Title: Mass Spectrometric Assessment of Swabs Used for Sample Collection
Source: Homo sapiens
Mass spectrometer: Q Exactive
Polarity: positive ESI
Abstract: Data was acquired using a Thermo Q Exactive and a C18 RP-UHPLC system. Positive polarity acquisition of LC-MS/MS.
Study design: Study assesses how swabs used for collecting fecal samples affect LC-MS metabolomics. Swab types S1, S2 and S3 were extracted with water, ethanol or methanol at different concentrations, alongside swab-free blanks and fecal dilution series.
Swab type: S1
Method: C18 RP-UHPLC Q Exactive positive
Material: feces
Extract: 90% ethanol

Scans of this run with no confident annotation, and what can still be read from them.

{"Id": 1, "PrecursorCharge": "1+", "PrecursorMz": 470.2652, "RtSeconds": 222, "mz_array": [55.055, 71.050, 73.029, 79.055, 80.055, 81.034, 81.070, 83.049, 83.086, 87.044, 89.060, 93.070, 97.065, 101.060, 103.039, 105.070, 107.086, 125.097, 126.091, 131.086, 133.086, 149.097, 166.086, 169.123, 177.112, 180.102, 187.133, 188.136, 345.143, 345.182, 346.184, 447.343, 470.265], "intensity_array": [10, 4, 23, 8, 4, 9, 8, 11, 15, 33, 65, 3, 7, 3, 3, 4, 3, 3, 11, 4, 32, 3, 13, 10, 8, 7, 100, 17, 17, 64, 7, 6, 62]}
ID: Fragments with one fitting formula: 169.123 C10H17O2+, 126.091 C7H12NO+, 97.065 C6H9O+, 89.060 C4H9O2+, 87.044 C4H7O2+, 83.086 C6H11+, 83.049 C5H7O+, 81.070 C6H9+, 81.034 C5H5O+, 79.055 C6H7+, 73.029 C3H5O2+, 55.055 C4H7+. Formula candidates: C24H41NO6P+ (score 0.31, explains 91%).

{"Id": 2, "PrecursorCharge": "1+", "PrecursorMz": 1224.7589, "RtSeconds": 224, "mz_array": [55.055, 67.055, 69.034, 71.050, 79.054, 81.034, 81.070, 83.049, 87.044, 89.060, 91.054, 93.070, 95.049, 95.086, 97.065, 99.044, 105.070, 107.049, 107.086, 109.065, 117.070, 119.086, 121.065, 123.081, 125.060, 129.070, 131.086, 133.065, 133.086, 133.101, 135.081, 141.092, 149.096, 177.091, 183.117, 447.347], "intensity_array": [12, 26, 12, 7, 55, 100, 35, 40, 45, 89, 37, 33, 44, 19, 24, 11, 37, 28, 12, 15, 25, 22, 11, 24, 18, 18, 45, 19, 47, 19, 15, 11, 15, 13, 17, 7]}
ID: Fragments with one fitting formula: 149.096 C10H13O+, 141.092 C8H13O2+, 135.081 C9H11O+, 131.086 C10H11+, 129.070 C10H9+, 125.060 C7H9O2+, 123.081 C8H11O+, 121.065 C8H9O+, 119.086 C9H11+, 117.070 C9H9+, 109.065 C7H9O+, 107.086 C8H11+, 107.049 C7H7O+, 105.070 C8H9+, 99.044 C5H7O2+, 97.065 C6H9O+, 95.086 C7H11+, 95.049 C6H7O+, 93.070 C7H9+, 91.054 C7H7+, 89.060 C4H9O2+, 87.044 C4H7O2+, 83.049 C5H7O+, 81.070 C6H9+, 81.034 C5H5O+, 79.054 C6H7+, 71.050 C4H7O+, 69.034 C4H5O+, 67.055 C5H7+, 55.055 C4H7+.

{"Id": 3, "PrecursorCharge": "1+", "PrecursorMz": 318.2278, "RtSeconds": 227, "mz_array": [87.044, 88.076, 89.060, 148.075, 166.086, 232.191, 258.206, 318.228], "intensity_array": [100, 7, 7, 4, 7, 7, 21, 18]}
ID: Precursor loses C2H4O2 to 258.206. Formula candidates: C16H32NO5+ (score 0.71, explains 96%). The first would be C16H31NO5 as [M+H]+. Assuming C16H32NO5+: peaks explained: 258.206 C14H28NO3+, 232.191 C12H26NO3+, 166.086 C9H12NO2+, 148.075 C9H10NO+, 89.060 C4H9O2+, 88.076 C4H10NO+, 87.044 C4H7O2+.

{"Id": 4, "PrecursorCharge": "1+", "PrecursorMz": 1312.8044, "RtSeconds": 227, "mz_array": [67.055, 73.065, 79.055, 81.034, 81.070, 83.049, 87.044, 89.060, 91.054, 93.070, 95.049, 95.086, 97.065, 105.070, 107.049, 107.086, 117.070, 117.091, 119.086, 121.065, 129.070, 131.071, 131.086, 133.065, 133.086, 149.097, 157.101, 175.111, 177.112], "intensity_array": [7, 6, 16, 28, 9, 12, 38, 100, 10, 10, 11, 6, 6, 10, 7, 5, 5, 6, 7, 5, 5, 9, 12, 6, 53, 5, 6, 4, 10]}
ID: C58H122NO30+; most likely C58H118O30 as [M+NH4]+. No structure assigned. A better scan would help confirm this.
Chance of each structure for C58H118O30 [M+NH4]+: OCCOCCOCCOCCOCCOCCOCCOCCOCCOCCOCCOCCOCCOCCOCCOCCOCCOCCOCCOCCOCCOCCOCCOCCOCCOCCOCCOCCOCCO (0.38); other (0.62)
Peak assignments: 157.101 C12H13+; 149.097 C10H13O+; 133.065 C9H9O+; 131.086 C10H11+; 131.071 C6H11O3+; 129.070 C10H9+; 121.065 C8H9O+; 119.086 C9H11+; 117.091 C6H13O2+; 117.070 C9H9+; 107.086 C8H11+; 107.049 C7H7O+; 105.070 C8H9+; 97.065 C6H9O+; 95.086 C7H11+; 95.049 C6H7O+; 93.070 C7H9+; 91.054 C7H7+; 89.060 C4H9O2+; 87.044 C4H7O2+; 83.049 C5H7O+; 81.070 C6H9+; 81.034 C5H5O+; 79.055 C6H7+; 73.065 C4H9O+; 67.055 C5H7+

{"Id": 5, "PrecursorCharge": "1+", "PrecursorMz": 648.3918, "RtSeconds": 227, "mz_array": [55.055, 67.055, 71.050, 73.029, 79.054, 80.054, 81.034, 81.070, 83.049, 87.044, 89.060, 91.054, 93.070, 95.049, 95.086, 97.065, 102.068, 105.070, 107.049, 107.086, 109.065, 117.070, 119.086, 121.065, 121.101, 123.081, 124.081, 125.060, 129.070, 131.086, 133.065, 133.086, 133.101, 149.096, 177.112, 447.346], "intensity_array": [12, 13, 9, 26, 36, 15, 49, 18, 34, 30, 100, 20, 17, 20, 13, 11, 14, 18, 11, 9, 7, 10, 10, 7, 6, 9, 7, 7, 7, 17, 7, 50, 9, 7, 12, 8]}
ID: Fragments with one fitting formula: 149.096 C10H13O+, 131.086 C10H11+, 129.070 C10H9+, 125.060 C7H9O2+, 123.081 C8H11O+, 121.101 C9H13+, 121.065 C8H9O+, 119.086 C9H11+, 117.070 C9H9+, 109.065 C7H9O+, 107.086 C8H11+, 107.049 C7H7O+, 105.070 C8H9+, 97.065 C6H9O+, 95.086 C7H11+, 95.049 C6H7O+, 93.070 C7H9+, 91.054 C7H7+, 89.060 C4H9O2+, 87.044 C4H7O2+, 83.049 C5H7O+, 81.070 C6H9+, 81.034 C5H5O+, 79.054 C6H7+, 73.029 C3H5O2+, 71.050 C4H7O+, 67.055 C5H7+, 55.055 C4H7+.

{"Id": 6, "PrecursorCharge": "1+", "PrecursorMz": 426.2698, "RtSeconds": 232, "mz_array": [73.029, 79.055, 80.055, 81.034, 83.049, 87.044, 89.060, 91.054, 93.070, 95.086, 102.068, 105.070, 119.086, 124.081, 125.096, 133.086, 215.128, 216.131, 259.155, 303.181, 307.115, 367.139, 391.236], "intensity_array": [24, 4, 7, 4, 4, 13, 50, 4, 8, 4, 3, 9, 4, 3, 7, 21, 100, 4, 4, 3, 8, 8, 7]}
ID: Ion formula probably C19H40NO9+. A better scan would help confirm this.
Peak assignments: 215.128 C11H19O4+; 125.096 C8H13O+; 119.086 C9H11+; 105.070 C8H9+; 95.086 C7H11+; 93.070 C7H9+; 91.054 C7H7+; 89.060 C4H9O2+; 87.044 C4H7O2+; 73.029 C3H5O2+

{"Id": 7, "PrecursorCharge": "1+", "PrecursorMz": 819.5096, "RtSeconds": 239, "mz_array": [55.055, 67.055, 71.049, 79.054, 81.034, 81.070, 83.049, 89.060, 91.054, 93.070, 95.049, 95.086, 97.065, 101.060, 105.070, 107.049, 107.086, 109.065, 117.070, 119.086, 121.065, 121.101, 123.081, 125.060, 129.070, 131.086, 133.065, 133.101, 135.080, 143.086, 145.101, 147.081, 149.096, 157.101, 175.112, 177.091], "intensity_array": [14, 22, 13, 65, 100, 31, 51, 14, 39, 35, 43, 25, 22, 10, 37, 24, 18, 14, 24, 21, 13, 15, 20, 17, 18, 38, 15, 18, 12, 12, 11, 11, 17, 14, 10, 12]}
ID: Fragments with one fitting formula: 157.101 C12H13+, 149.096 C10H13O+, 145.101 C11H13+, 143.086 C11H11+, 135.080 C9H11O+, 131.086 C10H11+, 129.070 C10H9+, 125.060 C7H9O2+, 123.081 C8H11O+, 121.101 C9H13+, 121.065 C8H9O+, 119.086 C9H11+, 117.070 C9H9+, 109.065 C7H9O+, 107.086 C8H11+, 107.049 C7H7O+, 105.070 C8H9+, 101.060 C5H9O2+, 97.065 C6H9O+, 95.086 C7H11+, 95.049 C6H7O+, 93.070 C7H9+, 91.054 C7H7+, 89.060 C4H9O2+, 83.049 C5H7O+, 81.070 C6H9+, 81.034 C5H5O+, 79.054 C6H7+, 71.049 C4H7O+, 67.055 C5H7+, 55.055 C4H7+.

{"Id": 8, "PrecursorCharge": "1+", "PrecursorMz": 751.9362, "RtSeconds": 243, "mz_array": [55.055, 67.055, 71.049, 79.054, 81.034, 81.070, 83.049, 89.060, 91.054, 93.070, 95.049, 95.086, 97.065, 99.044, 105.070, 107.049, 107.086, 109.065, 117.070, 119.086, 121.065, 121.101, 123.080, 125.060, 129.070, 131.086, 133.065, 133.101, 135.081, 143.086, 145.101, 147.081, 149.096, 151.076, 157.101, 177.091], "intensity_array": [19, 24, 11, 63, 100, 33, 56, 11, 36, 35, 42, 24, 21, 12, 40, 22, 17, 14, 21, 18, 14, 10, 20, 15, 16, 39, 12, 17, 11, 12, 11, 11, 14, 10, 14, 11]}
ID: Fragments with one fitting formula: 157.101 C12H13+, 151.076 C9H11O2+, 149.096 C10H13O+, 145.101 C11H13+, 143.086 C11H11+, 135.081 C9H11O+, 131.086 C10H11+, 129.070 C10H9+, 125.060 C7H9O2+, 123.080 C8H11O+, 121.101 C9H13+, 121.065 C8H9O+, 119.086 C9H11+, 117.070 C9H9+, 109.065 C7H9O+, 107.086 C8H11+, 107.049 C7H7O+, 105.070 C8H9+, 99.044 C5H7O2+, 97.065 C6H9O+, 95.086 C7H11+, 95.049 C6H7O+, 93.070 C7H9+, 91.054 C7H7+, 89.060 C4H9O2+, 83.049 C5H7O+, 81.070 C6H9+, 81.034 C5H5O+, 79.054 C6H7+, 71.049 C4H7O+, 67.055 C5H7+, 55.055 C4H7+.
